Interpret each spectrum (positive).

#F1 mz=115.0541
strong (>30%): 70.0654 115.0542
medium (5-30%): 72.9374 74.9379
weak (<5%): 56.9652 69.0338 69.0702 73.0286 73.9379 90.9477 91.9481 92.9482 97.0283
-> No formula scored well. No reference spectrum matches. Retention 299 s.

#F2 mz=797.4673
strong (>30%): 85.0285 [C4H5O2+] 95.0855 [C7H11+] 109.1011 [C8H13+] 141.0181 [C6H5O4+] 203.1793 [C15H23+] 423.3618 [C30H47O+] 441.3725 [C30H49O2+]
medium (5-30%): 61.0288 [C2H5O2+] 81.0700 [C6H9+] 91.0389 [C3H7O3+] 97.0284 [C5H5O2+] 107.0855 [C8H11+] 111.0804 [C7H11O+] 119.0855 [C9H11+] 121.1011 [C9H13+] 123.1167 [C9H15+] 127.0388 [C6H7O3+] 133.1011 [C10H13+] 135.1168 [C10H15+] 145.0495 [C6H9O4+] 147.1168 [C11H15+] 149.1324 [C11H17+] 159.0288 [C6H7O5+] 161.1324 [C12H17+] 163.0599 [C6H11O5+] 163.1481 [C12H19+] 175.1479 [C13H19+] 177.1638 [C13H21+] 189.1637 [C14H21+] 201.1636 [C15H21+] 215.1795 [C16H23+] 217.1951 [C16H25+] 219.1744 [C15H23O+] 229.1947 [C17H25+] 247.2051 [C17H27O+] 405.3513 [C30H45+]
-> [M+H]+ of C42H68O14; a weak lead is Soyasaponin III, CC1(C)CC(O)C2(C)CCC3(C)C(=CCC4C5(C)CCC(OC6OC(C(=O)O)C(O)C(O)C6OC6OC(CO)C(O)C(O)C6O)C(C)(CO)C5CCC43C)C2C1 or something close to it. Confidence 0.52. Retention 301 s.
Chance of each structure for C42H68O14 [M+H]+: 29% Soyasaponin III, CC1(C)CC(O)C2(C)CCC3(C)C(=CCC4C5(C)CCC(OC6OC(C(=O)O)C(O)C(O)C6OC6OC(CO)C(O)C(O)C6O)C(C)(CO)C5CCC43C)C2C1; 71% something else

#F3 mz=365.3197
strong (>30%): 365.3202 [precursor]
medium (5-30%): 67.0546 [C5H7+] 69.0701 [C5H9+] 81.0700 [C6H9+] 83.0854 [C6H11+] 93.0699 [C7H9+] 95.0854 [C7H11+] 105.0697 [C8H9+] 107.0854 [C8H11+] 109.1011 [C8H13+] 119.0853 [C9H11+] 121.1011 [C9H13+] 123.1166 [C9H15+] 131.0852 [C10H11+] 133.1009 [C10H13+] 135.1165 [C10H15+] 145.1009 [C11H13+] 147.1168 [C11H15+] 149.1324 [C11H17+] 159.1165 [C12H15+] 161.1324 [C12H17+] 163.1483 [C12H19+] 173.1319 [C13H17+] 175.1478 [C13H19+] 177.1640 [C13H21+] 187.1473 [C14H19+] 189.1641 [C14H21+] 201.1635 [C15H21+] 203.1796 [C15H23+] 213.1639 [C16H21+] 215.1792 [C16H23+] 227.1793 [C17H23+] 229.1947 [C17H25+] 241.1940 [C18H25+] 255.2108 [C19H27+] 269.2264 [C20H29+ (C7H12 lost)]
-> Ion formula probably C27H41+. Confidence 0.88. Retention 301 s.

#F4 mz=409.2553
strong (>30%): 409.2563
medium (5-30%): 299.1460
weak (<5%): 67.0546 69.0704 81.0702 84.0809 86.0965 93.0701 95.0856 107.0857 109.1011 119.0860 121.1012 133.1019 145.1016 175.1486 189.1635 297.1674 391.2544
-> By mass alone: 145.1016 C11H13+, 121.1012 C9H13+, 119.0860 C9H11+, 109.1011 C8H13+, 107.0857 C8H11+, 95.0856 C7H11+, 93.0701 C7H9+, 86.0965 C5H12N+, 84.0809 C5H10N+, 81.0702 C6H9+, 69.0704 C5H9+, 67.0546 C5H7+. No formula scored well. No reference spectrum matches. Retention 301 s.

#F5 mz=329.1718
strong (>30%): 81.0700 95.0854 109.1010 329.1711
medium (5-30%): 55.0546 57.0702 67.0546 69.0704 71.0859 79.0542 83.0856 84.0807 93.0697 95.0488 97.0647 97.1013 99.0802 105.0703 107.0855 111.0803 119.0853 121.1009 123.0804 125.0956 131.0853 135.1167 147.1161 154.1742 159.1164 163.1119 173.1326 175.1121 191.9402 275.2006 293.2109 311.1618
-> Precursor loses H2O to 311.1618. By mass alone: 173.1326 C13H17+, 163.1119 C11H15O+, 159.1164 C12H15+, 147.1161 C11H15+, 135.1167 C10H15+, 131.0853 C10H11+, 125.0956 C8H13O+, 123.0804 C8H11O+, 121.1009 C9H13+, 119.0853 C9H11+, 111.0803 C7H11O+, 109.1010 C8H13+, 107.0855 C8H11+, 105.0703 C8H9+, 99.0802 C6H11O+, 97.1013 C7H13+, 97.0647 C6H9O+, 95.0854 C7H11+, 95.0488 C6H7O+, 93.0697 C7H9+, 84.0807 C5H10N+, 83.0856 C6H11+, 81.0700 C6H9+, 79.0542 C6H7+, 71.0859 C5H11+, 69.0704 C5H9+, 67.0546 C5H7+, 57.0702 C4H9+, 55.0546 C4H7+. No formula scored well. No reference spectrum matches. Retention 303 s.

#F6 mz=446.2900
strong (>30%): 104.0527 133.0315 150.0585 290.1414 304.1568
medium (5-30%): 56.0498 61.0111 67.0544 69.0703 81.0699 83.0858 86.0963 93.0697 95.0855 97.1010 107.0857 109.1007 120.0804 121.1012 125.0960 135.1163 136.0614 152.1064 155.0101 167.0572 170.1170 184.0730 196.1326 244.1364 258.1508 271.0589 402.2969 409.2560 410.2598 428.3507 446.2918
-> Ion formula probably C26H40NO5+. The call may need more than this one scan. Retention 303 s.

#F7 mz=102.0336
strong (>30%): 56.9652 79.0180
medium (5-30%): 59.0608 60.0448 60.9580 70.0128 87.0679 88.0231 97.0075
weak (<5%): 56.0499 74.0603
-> No formula scored well. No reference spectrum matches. Retention 303 s.

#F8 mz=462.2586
strong (>30%): 104.1069 [C5H14NO+] 403.1851 [C17H33NaO7P+ (C3H9N lost)]
medium (5-30%): 86.0964 [C5H12N+] 146.9817 [C2H5NaO4P+] 257.2106 [C15H29O3+] 462.2531
-> Likely the lipid LPC 12:0 (C20H42NO7P, [M+Na]+). Confidence 0.74. Retention 303 s.

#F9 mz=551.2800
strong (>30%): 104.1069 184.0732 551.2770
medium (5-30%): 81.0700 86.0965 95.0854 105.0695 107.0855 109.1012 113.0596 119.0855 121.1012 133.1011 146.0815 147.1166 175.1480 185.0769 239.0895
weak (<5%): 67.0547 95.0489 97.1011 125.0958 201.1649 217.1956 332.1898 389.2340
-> By mass alone: 147.1166 C11H15+, 146.0815 C6H12NO3+, 133.1011 C10H13+, 121.1012 C9H13+, 119.0855 C9H11+, 113.0596 C6H9O2+, 109.1012 C8H13+, 107.0855 C8H11+, 105.0695 C8H9+, 104.1069 C5H14NO+, 95.0854 C7H11+, 86.0965 C5H12N+, 81.0700 C6H9+. No formula scored well. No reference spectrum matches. Retention 305 s.

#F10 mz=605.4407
strong (>30%): 71.0493 [C4H7O+] 85.0284 [C4H5O2+] 95.0854 [C7H11+] 109.1011 [C8H13+] 161.1321 [C12H17+] 163.1478 [C12H19+] 203.1793 [C15H23+] 423.3606 [C30H47O+] 441.3726 [C30H49O2+]
medium (5-30%): 57.0341 [C3H5O+] 81.0699 [C6H9+] 93.0699 [C7H9+] 105.0700 [C8H9+] 107.0855 [C8H11+] 111.0806 [C7H11O+] 119.0858 [C9H11+] 121.1009 [C9H13+] 123.1170 [C9H15+] 129.0544 [C6H9O3+] 133.1015 [C10H13+] 135.1165 [C10H15+] 147.1166 [C11H15+] 149.1328 [C11H17+] 175.1482 [C13H19+] 177.1641 [C13H21+] 187.1481 [C14H19+] 189.1638 [C14H21+] 191.1796 [C14H23+] 201.1645 [C15H21+] 207.1750 [C14H23O+] 215.1802 [C16H23+] 217.1949 [C16H25+] 219.1745 [C15H23O+] 229.1954 [C17H25+] 247.2053 [C17H27O+] 424.3646
-> C36H61O7+; most likely C36H60O7 as [M+H]+. No structure assigned. Confidence 0.71. Retention 306 s.

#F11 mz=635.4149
strong (>30%): 95.0854 [C7H11+] 109.1011 [C8H13+] 121.1010 [C9H13+] 135.1166 [C10H15+] 141.0180 [C6H5O4+] 161.1322 [C12H17+] 203.1792 [C15H23+] 423.3617 [C30H47O+]
medium (5-30%): 81.0699 [C6H9+] 93.0698 [C7H9+] 95.0126 [C5H3O2+] 105.0698 [C8H9+] 107.0854 [C8H11+] 111.0803 [C7H11O+] 119.0853 [C9H11+] 123.1165 [C9H15+] 133.1010 [C10H13+] 145.1008 [C11H13+] 147.1164 [C11H15+] 149.1324 [C11H17+] 159.0285 [C6H7O5+] 159.1167 [C12H15+] 163.1477 [C12H19+] 173.1317 [C13H17+] 175.1479 [C13H19+] 177.1635 [C13H21+] 187.1478 [C14H19+] 189.1633 [C14H21+] 191.1790 [C14H23+] 201.1635 [C15H21+] 215.1795 [C16H23+] 217.1951 [C16H25+] 219.1736 [C15H23O+] 221.1904 [C15H25O+] 229.1948 [C17H25+] 441.3699
-> C36H59O9+; most likely C36H58O9 as [M+H]+. No structure assigned. Confidence 0.89. Retention 306 s.
Chance of each structure for C36H58O9 [M+H]+: 17% soyasapogenol B 3-O-beta-glucuronide, CC1(C)CC(O)C2(C)CCC3(C)C(=CCC4C5(C)CCC(OC6OC(C(=O)O)C(O)C(O)C6O)C(C)(CO)C5CCC43C)C2C1; 83% something else

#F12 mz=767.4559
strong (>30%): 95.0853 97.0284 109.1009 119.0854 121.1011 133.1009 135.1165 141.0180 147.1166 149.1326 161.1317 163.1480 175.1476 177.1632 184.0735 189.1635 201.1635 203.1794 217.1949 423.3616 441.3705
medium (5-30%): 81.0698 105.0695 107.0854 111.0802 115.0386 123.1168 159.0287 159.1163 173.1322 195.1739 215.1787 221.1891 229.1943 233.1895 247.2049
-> By mass alone: 173.1322 C13H17+, 163.1480 C12H19+, 161.1317 C12H17+, 159.1163 C12H15+, 159.0287 C6H7O5+, 149.1326 C11H17+, 147.1166 C11H15+, 141.0180 C6H5O4+, 135.1165 C10H15+, 133.1009 C10H13+, 123.1168 C9H15+, 121.1011 C9H13+, 119.0854 C9H11+, 115.0386 C5H7O3+, 111.0802 C7H11O+, 109.1009 C8H13+, 107.0854 C8H11+, 105.0695 C8H9+, 97.0284 C5H5O2+, 95.0853 C7H11+, 81.0698 C6H9+. No formula scored well. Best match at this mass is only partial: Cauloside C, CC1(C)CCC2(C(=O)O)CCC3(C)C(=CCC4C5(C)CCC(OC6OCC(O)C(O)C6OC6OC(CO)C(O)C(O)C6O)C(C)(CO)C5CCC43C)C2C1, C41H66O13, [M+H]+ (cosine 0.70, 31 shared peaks). Retention 307 s.

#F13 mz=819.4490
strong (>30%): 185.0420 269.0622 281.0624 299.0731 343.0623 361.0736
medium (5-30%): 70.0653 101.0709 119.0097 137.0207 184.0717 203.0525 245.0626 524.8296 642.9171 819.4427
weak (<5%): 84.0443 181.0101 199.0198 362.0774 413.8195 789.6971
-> By mass alone: 101.0709 C4H9N2O+, 70.0653 C4H8N+. No formula scored well. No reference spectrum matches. Retention 308 s.

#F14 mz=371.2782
strong (>30%): 67.0545 [C5H7+] 69.0700 [C5H9+] 71.0858 [C5H11+] 81.0699 [C6H9+] 83.0855 [C6H11+] 95.0855 [C7H11+] 107.0855 [C8H11+] 109.1012 [C8H13+] 113.0960 [C7H13O+] 121.1009 [C9H13+] 147.1167 [C11H15+] 279.2316 [C18H31O2+ (C3H8O3 lost)]
medium (5-30%): 55.0548 [C4H7+] 57.0339 [C3H5O+] 79.0543 [C6H7+] 85.1011 [C6H13+] 91.0540 [C7H7+] 93.0696 [C7H9+] 97.0646 [C6H9O+] 97.1010 [C7H13+] 99.0803 [C6H11O+] 105.0698 [C8H9+] 119.0853 [C9H11+] 123.1163 [C9H15+] 125.0960 [C8H13O+] 131.0853 [C10H11+] 133.1010 [C10H13+] 135.1167 [C10H15+] 137.1320 [C10H17+] 147.0436 [C9H7O2+] 149.1325 [C11H17+] 161.1322 [C12H17+] 163.1477 [C12H19+] 261.2210 [C18H29O+] 353.2690 [C21H37O4+ (H2O lost)] 371.2769 [precursor]
-> C21H39O5+; most likely C21H38O5 as [M+H]+. No structure assigned. Confidence 0.72. Retention 308 s.

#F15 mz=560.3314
strong (>30%): 104.1068 [C5H14NO+]
medium (5-30%): 86.0963 [C5H12N+] 146.9818 [C2H5NaO4P+] 377.2651 [C21H38NaO4+] 501.2576 [C23H43NaO8P+ (C3H9N lost)]
-> Likely the lipid LPC 18:1;O (C26H52NO8P, [M+Na]+). Confidence 0.88. Retention 308 s.

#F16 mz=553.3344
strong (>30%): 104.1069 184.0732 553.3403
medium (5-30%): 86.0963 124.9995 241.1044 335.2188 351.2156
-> By mass alone: 104.1069 C5H14NO+, 86.0963 C5H12N+. No formula scored well. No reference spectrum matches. Retention 308 s.

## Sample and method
Source given for the study: C57BL/6N
Instrument: Q Exactive
Time: necropsy
Material: control food
Latitude and longitude as deposited: 42.06 N, 87.67 W
Extract: methanol-water (1:1)
Method: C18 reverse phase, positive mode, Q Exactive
Project: ONR Primary - Stool
